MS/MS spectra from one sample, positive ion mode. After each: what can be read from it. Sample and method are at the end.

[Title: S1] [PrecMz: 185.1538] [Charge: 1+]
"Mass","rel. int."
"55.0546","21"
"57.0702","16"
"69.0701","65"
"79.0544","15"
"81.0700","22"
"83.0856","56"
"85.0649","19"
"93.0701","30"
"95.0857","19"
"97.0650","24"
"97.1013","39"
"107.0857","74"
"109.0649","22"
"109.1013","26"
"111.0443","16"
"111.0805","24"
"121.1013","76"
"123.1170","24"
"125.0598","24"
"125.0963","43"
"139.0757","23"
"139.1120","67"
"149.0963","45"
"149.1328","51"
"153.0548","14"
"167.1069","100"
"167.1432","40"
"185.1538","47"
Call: Ion formula C11H21O2+; adduct and structure open. (p = 1.00). Retention time: 12.4 min.
Peak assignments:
  m/z 185.1538 C11H21O2+ (precursor)
  m/z 167.1432 C11H19O+ loss of H2O
  m/z 149.1328 C11H17+ loss of 2 H2O
  m/z 139.1120 C9H15O+ loss of C2H6O
  m/z 125.0963 C8H13O+ loss of C3H8O
  m/z 123.1170 C9H15+ loss of C2H6O2
  m/z 111.0805 C7H11O+ loss of C4H10O
  m/z 109.1013 C8H13+ loss of C3H8O2
  m/z 107.0857 C8H11+ loss of C3H10O2
  m/z 97.1013 C7H13+ loss of C4H8O2
  m/z 97.0650 C6H9O+ loss of C5H12O
  m/z 95.0857 C7H11+ loss of C4H10O2
  m/z 93.0701 C7H9+ loss of C4H12O2
  m/z 85.0649 C5H9O+
  m/z 83.0856 C6H11+
  m/z 81.0700 C6H9+
  m/z 79.0544 C6H7+
  m/z 69.0701 C5H9+
  m/z 57.0702 C4H9+
  m/z 55.0546 C4H7+

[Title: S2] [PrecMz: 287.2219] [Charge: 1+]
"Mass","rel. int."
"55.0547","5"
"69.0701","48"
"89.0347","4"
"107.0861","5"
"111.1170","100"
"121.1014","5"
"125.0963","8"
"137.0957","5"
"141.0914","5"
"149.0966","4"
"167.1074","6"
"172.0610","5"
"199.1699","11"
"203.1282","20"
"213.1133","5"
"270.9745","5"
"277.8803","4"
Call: [M+H]+ of C16H30O4; a weak lead is 2,2,4-Trimethyl-1,3-pentadienol diisobutyrate, CC(C)C(=O)OCC(C)(C)C(OC(=O)C(C)C)C(C)C or something close to it. (p = 0.61). Retention time: 12.5 min.
Structure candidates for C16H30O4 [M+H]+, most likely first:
  0.27 2,2,4-Trimethyl-1,3-pentadienol diisobutyrate, CC(C)C(=O)OCC(C)(C)C(OC(=O)C(C)C)C(C)C
  0.04 [2,2,4-trimethyl-3-(2-methylpropanoyloxy)pentyl] butanoate, CCCC(=O)OCC(C)(C)C(OC(=O)C(C)C)C(C)C
  0.03 dipropyl 2,3-dipropylbutanedioate, CCCOC(=O)C(CCC)C(CCC)C(=O)OCCC
  0.66 none of these
Peak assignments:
  m/z 203.1282 C10H19O4+ loss of C6H12
  m/z 199.1699 C12H23O2+ loss of C4H8O2
  m/z 149.0966 C10H13O+
  m/z 141.0914 C8H13O2+
  m/z 137.0957 C9H13O+
  m/z 125.0963 C8H13O+
  m/z 111.1170 C8H15+
  m/z 107.0861 C8H11+
  m/z 69.0701 C5H9+
  m/z 55.0547 C4H7+

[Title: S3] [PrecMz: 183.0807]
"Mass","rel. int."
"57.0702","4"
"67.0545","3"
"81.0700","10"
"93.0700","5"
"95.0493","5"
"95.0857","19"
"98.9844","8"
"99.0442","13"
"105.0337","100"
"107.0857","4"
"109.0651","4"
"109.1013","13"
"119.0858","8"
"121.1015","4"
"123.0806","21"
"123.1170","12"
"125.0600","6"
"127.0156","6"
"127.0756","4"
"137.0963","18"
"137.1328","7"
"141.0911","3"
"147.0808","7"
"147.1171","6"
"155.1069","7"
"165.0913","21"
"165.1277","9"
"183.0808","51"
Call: [M+H]+ of C13H10O; a weak lead is Benzophenone, O=C(c1ccccc1)c1ccccc1 or something close to it. Retention time: 12.4 min.

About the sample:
Source given for the study: environmental samples
Study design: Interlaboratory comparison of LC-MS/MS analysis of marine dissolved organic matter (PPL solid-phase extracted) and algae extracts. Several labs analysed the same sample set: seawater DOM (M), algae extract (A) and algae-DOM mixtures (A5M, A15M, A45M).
Material: algae extract
Extract: PPL solid-phase extraction
Method: laboratory 24
Project: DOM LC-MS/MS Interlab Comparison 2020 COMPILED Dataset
